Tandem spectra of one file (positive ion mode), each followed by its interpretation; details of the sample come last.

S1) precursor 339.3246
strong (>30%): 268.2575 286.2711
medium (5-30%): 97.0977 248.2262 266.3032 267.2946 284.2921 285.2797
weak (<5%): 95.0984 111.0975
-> Ion formula C22H43O2+; adduct and structure open. This scan alone may not settle the call. Much of the strong signal is not assigned to this ion. RT = 2353 s

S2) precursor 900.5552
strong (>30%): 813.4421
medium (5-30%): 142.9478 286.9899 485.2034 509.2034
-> Tentative composition C47H83NO13P+. Another ion of the same compound would help confirm this. RT = 2368 s

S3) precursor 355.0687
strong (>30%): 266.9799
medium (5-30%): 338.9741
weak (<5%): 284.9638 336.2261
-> Likely siloxane background ion. This scan alone may not settle the call. RT = 2371 s

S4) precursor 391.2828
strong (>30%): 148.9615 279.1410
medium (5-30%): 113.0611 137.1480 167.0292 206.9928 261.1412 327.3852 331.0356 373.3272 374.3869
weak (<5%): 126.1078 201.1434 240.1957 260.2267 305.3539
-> Tentative composition C24H39O4+. This scan alone may not settle the call. Much of the strong signal is not assigned to this ion. RT = 2374 s

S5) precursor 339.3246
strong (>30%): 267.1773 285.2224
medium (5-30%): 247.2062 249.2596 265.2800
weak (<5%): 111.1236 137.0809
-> Ion formula C22H43O2+; adduct and structure open. This scan alone may not settle the call. Much of the strong signal is not assigned to this ion. RT = 2375 s

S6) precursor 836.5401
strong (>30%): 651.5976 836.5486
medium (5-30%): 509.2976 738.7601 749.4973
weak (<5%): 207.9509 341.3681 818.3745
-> Ion formula C46H79NO10P+; adduct and structure open. This scan alone may not settle the call. RT = 2377 s

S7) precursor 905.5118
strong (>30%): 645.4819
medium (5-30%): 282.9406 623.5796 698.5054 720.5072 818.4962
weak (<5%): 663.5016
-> Ion C47H79NaO13P+, likely [M+Na]+ of C47H79O13P; structure open. This scan alone may not settle the call. RT = 2382 s

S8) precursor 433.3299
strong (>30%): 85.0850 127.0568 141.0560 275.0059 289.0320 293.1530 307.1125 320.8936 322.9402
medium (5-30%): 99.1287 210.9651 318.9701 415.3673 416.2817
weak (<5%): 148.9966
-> Tentative composition C27H45O4+. Another ion of the same compound would help confirm this. Much of the strong signal is not assigned to this ion. RT = 2390 s

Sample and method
Source: Mus musculus
Acquired on: LTQ Orbitrap Velos
Material: brain cortex
Treatment: mock (PBS)
Strain: C57BL/6J
Method: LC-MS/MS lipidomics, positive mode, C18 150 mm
Extract: MPLEx chloroform/methanol, lipid phase
Time: 6 days
Dataset: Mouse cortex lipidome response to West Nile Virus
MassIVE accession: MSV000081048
